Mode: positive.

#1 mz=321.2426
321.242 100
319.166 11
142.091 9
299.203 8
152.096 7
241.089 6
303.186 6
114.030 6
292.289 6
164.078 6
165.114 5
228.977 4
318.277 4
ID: Tentative composition C20H33O3+. A better scan would help confirm this. Retention time: 6.5 min.

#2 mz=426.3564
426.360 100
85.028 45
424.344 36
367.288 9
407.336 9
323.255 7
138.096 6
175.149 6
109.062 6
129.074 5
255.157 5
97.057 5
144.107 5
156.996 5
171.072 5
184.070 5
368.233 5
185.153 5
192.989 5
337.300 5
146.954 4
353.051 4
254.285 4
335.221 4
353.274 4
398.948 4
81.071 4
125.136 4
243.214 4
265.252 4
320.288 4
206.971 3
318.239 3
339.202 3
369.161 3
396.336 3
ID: Composition C25H48NO4+; not identified further. A better scan would help confirm this. Retention time: 6.5 min.

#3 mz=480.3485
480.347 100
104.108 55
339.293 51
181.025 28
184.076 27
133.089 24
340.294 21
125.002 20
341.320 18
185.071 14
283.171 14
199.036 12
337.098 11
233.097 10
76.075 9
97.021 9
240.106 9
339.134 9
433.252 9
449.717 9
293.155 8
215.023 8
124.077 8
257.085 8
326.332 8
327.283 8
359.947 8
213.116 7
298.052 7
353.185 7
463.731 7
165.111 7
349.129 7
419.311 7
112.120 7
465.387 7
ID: Tentatively the lipid LPC O-16:1 (C24H50NO6P, [M+H]+). Retention time: 6.5 min.
Annotated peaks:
76.075 C3H10NO+
104.108 C5H14NO+
124.077 C7H10NO+
181.025 C5H10O5P+
199.036 C5H12O6P+
293.155 C13H26O5P+
339.293 C21H39O3+
480.347 precursor

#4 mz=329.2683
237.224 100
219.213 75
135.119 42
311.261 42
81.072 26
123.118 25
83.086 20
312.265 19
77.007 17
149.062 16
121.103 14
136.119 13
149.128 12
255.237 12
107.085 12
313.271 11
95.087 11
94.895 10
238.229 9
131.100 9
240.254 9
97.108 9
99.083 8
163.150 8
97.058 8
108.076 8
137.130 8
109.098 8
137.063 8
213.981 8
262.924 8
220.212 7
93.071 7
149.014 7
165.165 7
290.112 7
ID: Probably MG 16:1, C19H36O4, as [M+H]+. Retention time: 6.5 min.
Annotated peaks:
83.086 C6H11+
93.071 C7H9+
95.087 C7H11+
107.085 C8H11+
121.103 C9H13+
123.118 C9H15+
135.119 C10H15+
163.150 C12H19+
165.165 C12H21+
219.213 C16H27+
237.224 C16H29O+
311.261 C19H35O3+

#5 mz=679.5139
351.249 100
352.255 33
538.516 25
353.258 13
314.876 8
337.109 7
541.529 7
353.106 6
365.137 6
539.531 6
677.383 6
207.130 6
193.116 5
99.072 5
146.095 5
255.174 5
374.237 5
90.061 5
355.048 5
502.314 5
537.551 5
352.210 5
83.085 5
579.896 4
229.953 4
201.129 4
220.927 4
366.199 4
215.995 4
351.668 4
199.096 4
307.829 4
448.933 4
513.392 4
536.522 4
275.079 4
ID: Tentative composition C38H72NaO8+. A better scan would help confirm this. Retention time: 6.5 min.
Annotated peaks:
83.085 C6H11+
201.129 C14H17O+
351.249 C19H36NaO4+

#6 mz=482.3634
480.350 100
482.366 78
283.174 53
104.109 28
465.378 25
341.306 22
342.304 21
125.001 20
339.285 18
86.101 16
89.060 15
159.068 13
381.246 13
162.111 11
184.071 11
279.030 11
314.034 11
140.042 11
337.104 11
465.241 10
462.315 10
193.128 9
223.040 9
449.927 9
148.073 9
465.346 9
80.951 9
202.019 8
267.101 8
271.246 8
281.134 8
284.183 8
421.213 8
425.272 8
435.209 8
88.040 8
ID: Composition C24H53NO6P+; not identified further. A better scan would help confirm this. Some main peaks are unassigned, so the spectrum may be mixed. Retention time: 6.6 min.

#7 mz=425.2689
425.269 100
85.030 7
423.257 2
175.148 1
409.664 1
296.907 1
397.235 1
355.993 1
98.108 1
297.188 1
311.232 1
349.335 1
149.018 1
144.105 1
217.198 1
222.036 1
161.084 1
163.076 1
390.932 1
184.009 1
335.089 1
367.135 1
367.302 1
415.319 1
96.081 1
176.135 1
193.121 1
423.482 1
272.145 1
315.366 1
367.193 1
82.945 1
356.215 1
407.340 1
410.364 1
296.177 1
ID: Tentative composition C27H37O4+. A better scan would help confirm this. Retention time: 6.6 min.

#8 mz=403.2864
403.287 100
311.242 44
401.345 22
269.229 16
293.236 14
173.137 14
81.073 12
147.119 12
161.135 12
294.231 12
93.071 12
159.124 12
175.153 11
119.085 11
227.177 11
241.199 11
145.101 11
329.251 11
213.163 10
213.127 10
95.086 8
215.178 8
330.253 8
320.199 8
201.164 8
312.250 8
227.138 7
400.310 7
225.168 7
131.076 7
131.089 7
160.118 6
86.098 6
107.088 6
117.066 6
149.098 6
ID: Small ions: 93.071 C7H9+, 86.098 C5H12N+. Retention time: 6.6 min.

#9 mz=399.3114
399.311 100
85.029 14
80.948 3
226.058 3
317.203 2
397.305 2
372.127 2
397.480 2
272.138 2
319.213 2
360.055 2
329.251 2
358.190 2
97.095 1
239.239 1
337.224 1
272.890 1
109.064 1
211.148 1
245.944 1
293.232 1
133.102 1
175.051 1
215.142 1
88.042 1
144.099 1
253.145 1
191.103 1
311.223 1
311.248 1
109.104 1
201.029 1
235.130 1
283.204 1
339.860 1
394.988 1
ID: Tentative composition C21H44NaO5+. This ion alone may not settle the call. Retention time: 6.6 min.

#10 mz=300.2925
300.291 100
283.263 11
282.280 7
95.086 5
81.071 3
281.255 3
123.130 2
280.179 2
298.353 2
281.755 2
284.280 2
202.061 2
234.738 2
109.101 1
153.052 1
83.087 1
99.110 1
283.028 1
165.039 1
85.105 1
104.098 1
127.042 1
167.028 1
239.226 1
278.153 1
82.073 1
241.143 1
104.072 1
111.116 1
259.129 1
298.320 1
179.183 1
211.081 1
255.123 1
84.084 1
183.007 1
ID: [M+H]+ of C18H37NO2; a weak lead is Palmitoylethanolamide, CCCCCCCCCCCCCCCC(=O)NCCO or something close to it. Retention time: 6.6 min.

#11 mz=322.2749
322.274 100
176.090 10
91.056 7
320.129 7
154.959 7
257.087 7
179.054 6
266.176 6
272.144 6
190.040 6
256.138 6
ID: Tentative composition C20H36NO2+. A better scan would help confirm this. Retention time: 6.6 min.

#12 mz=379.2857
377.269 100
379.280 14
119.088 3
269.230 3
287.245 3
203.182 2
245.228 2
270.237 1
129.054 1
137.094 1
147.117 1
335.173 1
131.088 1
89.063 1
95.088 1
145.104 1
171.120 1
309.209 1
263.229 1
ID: Composition C23H39O4+; not identified further. A better scan would help confirm this. Retention time: 6.6 min.

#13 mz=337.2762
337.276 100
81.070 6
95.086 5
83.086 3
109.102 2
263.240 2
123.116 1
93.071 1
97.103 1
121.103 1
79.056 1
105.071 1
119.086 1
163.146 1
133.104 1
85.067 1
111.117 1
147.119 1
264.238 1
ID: Tentatively the lipid MG 18:2 (C21H38O4, [M+H-H2O]+). Retention time: 6.7 min.
Annotated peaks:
79.056 C6H7+
81.070 C6H9+
83.086 C6H11+
85.067 C5H9O+
93.071 C7H9+
95.086 C7H11+
97.103 C7H13+
105.071 C8H9+
109.102 C8H13+
111.117 C8H15+
119.086 C9H11+
121.103 C9H13+
123.116 C9H15+
147.119 C11H15+
263.240 C18H31O+
337.276 precursor

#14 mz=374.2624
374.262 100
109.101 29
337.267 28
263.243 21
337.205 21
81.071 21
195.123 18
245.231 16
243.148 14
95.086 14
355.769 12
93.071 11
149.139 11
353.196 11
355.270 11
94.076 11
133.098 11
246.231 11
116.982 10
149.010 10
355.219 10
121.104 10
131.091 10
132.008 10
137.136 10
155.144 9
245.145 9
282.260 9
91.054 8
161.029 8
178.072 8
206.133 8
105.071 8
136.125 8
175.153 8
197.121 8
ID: Small ions: 149.139 C5H17N4O+, 93.071 C7H9+, 81.071 C6H9+. Retention time: 6.7 min.

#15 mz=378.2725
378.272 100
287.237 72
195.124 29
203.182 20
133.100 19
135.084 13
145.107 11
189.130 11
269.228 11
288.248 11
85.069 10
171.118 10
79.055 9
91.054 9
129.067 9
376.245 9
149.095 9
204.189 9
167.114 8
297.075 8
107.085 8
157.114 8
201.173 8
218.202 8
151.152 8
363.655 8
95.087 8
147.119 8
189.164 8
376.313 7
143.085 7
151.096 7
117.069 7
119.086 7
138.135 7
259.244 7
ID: Small ions: 119.086 C9H11+, 95.087 C7H11+, 79.055 C6H7+. Retention time: 6.7 min.

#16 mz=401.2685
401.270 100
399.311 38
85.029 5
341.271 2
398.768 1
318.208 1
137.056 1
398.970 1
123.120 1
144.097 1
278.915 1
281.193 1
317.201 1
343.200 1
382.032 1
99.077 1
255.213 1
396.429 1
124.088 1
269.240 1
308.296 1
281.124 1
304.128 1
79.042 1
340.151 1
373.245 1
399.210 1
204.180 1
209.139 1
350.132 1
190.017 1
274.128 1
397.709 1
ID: Composition C23H38NaO4+; not identified further. This ion alone may not settle the call. Retention time: 6.7 min.

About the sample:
Organism: Homo sapiens
Mass spectrometer: impact
Material: feces
Method: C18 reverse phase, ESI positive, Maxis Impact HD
Time: day 2
Extract: ethanol-water (9:1)
Clinical group: healthy
Title: Malawi Legume Study
Keywords: Stool, metabolomics
